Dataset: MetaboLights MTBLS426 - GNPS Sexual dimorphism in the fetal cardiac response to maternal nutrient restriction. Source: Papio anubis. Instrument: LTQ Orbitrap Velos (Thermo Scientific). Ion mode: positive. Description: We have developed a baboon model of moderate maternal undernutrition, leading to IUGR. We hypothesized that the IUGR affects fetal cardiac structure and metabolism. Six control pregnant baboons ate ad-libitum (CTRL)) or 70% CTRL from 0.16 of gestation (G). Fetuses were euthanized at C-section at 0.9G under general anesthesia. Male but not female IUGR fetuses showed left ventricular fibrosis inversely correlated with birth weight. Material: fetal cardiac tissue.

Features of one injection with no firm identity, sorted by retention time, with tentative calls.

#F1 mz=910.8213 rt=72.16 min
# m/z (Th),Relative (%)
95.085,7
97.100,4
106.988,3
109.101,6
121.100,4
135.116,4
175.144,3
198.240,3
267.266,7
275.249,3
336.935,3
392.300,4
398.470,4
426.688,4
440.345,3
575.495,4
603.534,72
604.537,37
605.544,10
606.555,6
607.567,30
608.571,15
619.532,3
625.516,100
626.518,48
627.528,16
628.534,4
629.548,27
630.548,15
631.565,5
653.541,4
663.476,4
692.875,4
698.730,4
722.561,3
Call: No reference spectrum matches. Formula: undetermined. Low-mass fragments fit 109.101 C8H13+, 95.085 C7H11+.

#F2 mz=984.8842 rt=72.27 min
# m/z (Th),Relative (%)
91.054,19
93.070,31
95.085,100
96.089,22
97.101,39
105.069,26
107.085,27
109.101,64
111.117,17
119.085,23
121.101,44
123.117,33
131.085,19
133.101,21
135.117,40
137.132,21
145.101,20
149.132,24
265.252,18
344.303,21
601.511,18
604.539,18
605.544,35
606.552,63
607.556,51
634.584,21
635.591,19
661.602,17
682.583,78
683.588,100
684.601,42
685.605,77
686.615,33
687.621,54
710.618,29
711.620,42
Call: Best ion formula, uncertain: C63H116NO6+. What was isolated is the M+2 isotope of that ion. Confidence 0.82.

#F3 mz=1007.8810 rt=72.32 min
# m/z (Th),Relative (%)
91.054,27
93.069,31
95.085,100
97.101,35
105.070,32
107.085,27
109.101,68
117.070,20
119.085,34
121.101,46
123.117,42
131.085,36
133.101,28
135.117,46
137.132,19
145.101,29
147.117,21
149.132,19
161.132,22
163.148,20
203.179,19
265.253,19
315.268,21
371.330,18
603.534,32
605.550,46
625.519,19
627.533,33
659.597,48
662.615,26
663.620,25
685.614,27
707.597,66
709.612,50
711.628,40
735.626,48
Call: Best ion formula, uncertain: C65H116NO6+.

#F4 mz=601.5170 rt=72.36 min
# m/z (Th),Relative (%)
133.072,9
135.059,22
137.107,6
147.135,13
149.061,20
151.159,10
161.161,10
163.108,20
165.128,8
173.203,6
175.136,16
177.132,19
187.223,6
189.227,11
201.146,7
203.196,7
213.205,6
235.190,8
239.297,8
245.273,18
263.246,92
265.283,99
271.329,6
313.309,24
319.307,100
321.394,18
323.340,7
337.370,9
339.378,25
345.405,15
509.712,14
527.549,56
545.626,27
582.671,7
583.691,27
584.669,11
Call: Best ion formula, uncertain: C39H69O4+. A better scan would help confirm this. Some main peaks are unassigned, so the spectrum may be mixed.

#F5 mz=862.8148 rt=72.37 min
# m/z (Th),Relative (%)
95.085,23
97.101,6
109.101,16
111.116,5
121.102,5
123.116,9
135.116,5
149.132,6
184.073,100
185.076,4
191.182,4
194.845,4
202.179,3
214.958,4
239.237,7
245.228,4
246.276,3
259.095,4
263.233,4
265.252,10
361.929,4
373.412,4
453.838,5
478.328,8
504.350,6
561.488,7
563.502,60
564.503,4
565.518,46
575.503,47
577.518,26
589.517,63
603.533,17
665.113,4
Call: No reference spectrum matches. Formula: undetermined. Low-mass fragments fit 149.132 C11H17+, 123.116 C9H15+, 109.101 C8H13+, 97.101 C7H13+, 95.085 C7H11+.

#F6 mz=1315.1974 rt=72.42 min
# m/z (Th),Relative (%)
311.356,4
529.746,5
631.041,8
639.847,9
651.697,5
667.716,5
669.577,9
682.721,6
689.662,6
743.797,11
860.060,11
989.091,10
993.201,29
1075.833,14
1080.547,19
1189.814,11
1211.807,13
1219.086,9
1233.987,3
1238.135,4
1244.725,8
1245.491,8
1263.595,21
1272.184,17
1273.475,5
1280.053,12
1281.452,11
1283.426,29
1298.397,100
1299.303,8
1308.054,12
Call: Best ion formula, uncertain: C90H156NO4+. Another ion of the same compound would help confirm this. Some main peaks are unassigned, so the spectrum may be mixed.

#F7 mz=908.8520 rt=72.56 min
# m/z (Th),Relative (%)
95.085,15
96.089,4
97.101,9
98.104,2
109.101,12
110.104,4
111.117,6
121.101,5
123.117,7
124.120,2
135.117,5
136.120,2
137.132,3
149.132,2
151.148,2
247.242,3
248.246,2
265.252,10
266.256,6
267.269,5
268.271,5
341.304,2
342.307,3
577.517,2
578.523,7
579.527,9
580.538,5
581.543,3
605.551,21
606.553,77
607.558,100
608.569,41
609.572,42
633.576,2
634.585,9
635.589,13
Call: Best ion formula, uncertain: C57H112NO6+. What was isolated is the M+2 isotope of that ion.

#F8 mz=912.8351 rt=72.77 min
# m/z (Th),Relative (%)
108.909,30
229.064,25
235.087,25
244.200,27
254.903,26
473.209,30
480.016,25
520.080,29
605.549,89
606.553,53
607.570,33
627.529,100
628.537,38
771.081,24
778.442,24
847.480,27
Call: Best ion formula, uncertain: C59H110NO5+. A better scan would help confirm this.

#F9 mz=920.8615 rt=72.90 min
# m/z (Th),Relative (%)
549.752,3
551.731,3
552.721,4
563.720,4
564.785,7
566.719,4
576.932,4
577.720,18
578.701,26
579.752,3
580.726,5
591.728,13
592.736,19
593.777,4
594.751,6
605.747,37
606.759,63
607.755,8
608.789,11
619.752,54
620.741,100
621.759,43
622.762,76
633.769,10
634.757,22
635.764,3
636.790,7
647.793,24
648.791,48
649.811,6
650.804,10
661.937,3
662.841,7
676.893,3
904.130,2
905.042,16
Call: Best ion formula, uncertain: C58H114NO6+.

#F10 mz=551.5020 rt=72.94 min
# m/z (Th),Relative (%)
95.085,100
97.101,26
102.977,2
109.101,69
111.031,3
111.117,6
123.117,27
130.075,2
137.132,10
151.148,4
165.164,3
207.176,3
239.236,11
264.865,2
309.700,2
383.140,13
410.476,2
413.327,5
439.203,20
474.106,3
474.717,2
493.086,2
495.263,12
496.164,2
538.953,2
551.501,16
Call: The ion is C35H67O4+. Class: Glycerolipids. Confidence 1.00.
Annotated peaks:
- 95.085 C7H11+
- 97.101 C7H13+
- 109.101 C8H13+
- 111.117 C8H15+
- 123.117 C9H15+
- 137.132 C10H17+
- 151.148 C11H19+
- 239.236 C16H31O+
- 551.501 C35H67O4+ precursor

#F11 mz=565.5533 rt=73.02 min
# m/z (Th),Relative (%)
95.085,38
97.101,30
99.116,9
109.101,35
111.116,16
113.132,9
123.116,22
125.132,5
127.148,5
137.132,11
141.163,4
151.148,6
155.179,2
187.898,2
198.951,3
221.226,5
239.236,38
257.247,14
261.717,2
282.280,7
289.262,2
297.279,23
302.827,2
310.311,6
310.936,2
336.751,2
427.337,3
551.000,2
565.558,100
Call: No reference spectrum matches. Candidate ion formulas, none certain: C37H73O3+ 0.79. If right, neutral C37H72O3, [M+H]+. If C37H73O3+: main product ions: 297.279 C19H37O2+, 257.247 C16H33O2+, 239.236 C16H31O+, 221.226 C16H29+, 155.179 C11H23+, 151.148 C11H19+, 141.163 C10H21+, 137.132 C10H17+, 127.148 C9H19+, 125.132 C9H17+, 123.116 C9H15+, 113.132 C8H17+, 111.116 C8H15+, 109.101 C8H13+, 99.116 C7H15+, 97.101 C7H13+, 95.085 C7H11+.

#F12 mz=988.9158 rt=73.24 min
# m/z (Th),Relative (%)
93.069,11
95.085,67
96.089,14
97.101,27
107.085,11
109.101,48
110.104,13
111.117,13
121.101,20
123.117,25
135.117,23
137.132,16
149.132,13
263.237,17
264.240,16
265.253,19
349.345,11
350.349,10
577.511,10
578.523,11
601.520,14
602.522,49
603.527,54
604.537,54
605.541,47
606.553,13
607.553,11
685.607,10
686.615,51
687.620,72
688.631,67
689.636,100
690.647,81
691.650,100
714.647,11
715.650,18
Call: Best ion formula, uncertain: C63H120NO6+. What was isolated is the M+2 isotope of that ion.

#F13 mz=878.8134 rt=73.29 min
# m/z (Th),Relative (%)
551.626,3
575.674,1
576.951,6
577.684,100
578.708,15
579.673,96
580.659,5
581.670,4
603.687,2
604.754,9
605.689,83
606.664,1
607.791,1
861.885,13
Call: The ion is C55H108NO6+. A better scan would help confirm this.

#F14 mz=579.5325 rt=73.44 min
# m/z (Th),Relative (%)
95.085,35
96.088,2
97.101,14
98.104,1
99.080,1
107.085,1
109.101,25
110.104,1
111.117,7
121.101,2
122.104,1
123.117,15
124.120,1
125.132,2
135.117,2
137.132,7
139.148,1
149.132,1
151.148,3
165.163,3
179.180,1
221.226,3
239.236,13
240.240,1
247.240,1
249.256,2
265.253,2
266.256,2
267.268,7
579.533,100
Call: Best ion formula, uncertain: C37H71O4+.
Annotated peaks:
- 95.085 C7H11+
- 97.101 C7H13+
- 109.101 C8H13+
- 111.117 C8H15+
- 121.101 C9H13+
- 123.117 C9H15+
- 125.132 C9H17+
- 135.117 C10H15+
- 137.132 C10H17+
- 151.148 C11H19+
- 165.163 C12H21+
- 221.226 C16H29+
- 239.236 C16H31O+
- 249.256 C18H33+
- 265.253 C18H33O+
- 267.268 C18H35O+
- 579.533 C37H71O4+ precursor

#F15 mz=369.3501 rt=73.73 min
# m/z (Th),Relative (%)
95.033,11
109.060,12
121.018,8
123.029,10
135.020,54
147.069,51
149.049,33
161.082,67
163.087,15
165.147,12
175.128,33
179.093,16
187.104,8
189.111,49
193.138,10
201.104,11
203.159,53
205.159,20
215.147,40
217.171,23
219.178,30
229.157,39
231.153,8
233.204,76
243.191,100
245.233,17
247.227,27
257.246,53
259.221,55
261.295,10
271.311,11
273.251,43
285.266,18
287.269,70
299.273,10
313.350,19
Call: The ion is C27H45+. A better scan would help confirm this. Some main peaks are unassigned, so the spectrum may be mixed.

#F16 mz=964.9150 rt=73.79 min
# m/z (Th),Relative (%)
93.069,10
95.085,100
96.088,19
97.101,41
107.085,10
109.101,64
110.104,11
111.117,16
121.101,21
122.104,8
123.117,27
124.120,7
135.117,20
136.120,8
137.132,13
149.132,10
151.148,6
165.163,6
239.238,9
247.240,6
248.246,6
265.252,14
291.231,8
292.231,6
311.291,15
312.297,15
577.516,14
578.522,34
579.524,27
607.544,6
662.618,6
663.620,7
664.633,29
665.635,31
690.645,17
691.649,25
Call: Best ion formula, uncertain: C61H120NO6+. What was isolated is the M+2 isotope of that ion. Confidence 0.79.
